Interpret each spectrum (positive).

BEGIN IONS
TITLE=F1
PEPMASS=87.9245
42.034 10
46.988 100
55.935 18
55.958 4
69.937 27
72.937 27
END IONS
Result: Reads as inorganic or metal-containing ion. Confidence 0.80.

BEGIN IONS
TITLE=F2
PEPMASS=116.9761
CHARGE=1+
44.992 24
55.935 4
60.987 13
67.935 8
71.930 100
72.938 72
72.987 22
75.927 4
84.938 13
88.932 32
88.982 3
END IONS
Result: Reads as inorganic or metal-containing ion. Confidence 0.80.

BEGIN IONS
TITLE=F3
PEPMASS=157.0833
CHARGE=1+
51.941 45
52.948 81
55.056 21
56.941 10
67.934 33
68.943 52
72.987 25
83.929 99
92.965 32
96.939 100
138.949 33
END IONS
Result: Reads as inorganic or metal-containing ion. Confidence 0.80.

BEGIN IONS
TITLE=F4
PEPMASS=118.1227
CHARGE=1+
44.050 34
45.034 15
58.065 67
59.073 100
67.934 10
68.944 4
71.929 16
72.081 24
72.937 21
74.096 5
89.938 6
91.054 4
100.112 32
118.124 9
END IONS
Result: Likely N,N-Diethylethanolamine, CCN(CC)CCO (C6H15NO, [M+H]+). Confidence 0.78.
Structure candidates for C6H15NO [M+H]+, most likely first: N,N-Diethylethanolamine, CCN(CC)CCO 78%; none of these 22%
Peak assignments: 44.050 = C2H6N+; 45.034 = C2H5O+; 58.065 = C3H8N+; 72.081 = C4H10N+; 74.096 = C4H12N+; 100.112 = C6H14N+; 118.124 = C6H16NO+ (precursor)

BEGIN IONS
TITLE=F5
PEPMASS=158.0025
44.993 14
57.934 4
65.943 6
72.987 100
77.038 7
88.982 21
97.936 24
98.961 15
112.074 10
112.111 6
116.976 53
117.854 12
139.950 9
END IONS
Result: Reads as inorganic or metal-containing ion. Confidence 0.80.

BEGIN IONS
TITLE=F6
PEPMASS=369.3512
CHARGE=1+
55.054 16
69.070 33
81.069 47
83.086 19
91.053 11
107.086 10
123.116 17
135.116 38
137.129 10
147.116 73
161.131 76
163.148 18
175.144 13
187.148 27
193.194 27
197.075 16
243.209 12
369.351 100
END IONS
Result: Composition C27H45+; not identified further. Confidence 0.97.
Structure candidates, most likely first: CC(C)CCCC(C)C1CCC2C3C=CC4=CCCCC4(C)C3CCC12C as [M+H]+ 7%; CCCCCCC(C)C1CCC2C3CC=C4CC(O)CCC4(C)C3CCC12C as [M+H-H2O]+ 6%; CC(C)=CCCC(C)C1CCC2C3CC=C4CCCCC4(C)C3CCC12C as [M+H]+ 4%; CC(CCCC1CC1)C1CCC2C3CC=C4CCCCC4(C)C3CCC12C as [M+H]+ 4%; Cholesterol, CC(C)CCCC(C)C1CCC2C3CC=C4CC(O)CCC4(C)C3CCC12C as [M+H-H2O]+ 4%; none of these 75%
Peak assignments: 55.054 = C4H7+; 69.070 = C5H9+; 81.069 = C6H9+; 83.086 = C6H11+; 91.053 = C7H7+; 107.086 = C8H11+; 123.116 = C9H15+; 135.116 = C10H15+; 147.116 = C11H15+; 163.148 = C12H19+; 187.148 = C14H19+; 193.194 = C14H25+; 369.351 = C27H45+ (precursor)

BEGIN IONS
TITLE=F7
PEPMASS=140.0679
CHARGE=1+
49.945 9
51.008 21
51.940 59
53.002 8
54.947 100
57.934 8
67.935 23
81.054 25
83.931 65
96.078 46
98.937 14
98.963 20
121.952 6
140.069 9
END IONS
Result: Ion formula probably C5H11NNaO2+. This spectrum alone may not be enough to confirm it. Some main peaks are unassigned, so the spectrum may be mixed.

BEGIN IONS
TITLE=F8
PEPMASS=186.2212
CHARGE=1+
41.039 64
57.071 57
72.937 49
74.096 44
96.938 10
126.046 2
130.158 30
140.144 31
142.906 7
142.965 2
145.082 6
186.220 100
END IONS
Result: Losses from the precursor: C4H8 to 130.158. Fragments with one fitting formula: 130.158 C8H20N+, 74.096 C4H12N+.

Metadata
Source: Homo sapiens
Acquired on: 6545 Q-TOF LC/MS
Study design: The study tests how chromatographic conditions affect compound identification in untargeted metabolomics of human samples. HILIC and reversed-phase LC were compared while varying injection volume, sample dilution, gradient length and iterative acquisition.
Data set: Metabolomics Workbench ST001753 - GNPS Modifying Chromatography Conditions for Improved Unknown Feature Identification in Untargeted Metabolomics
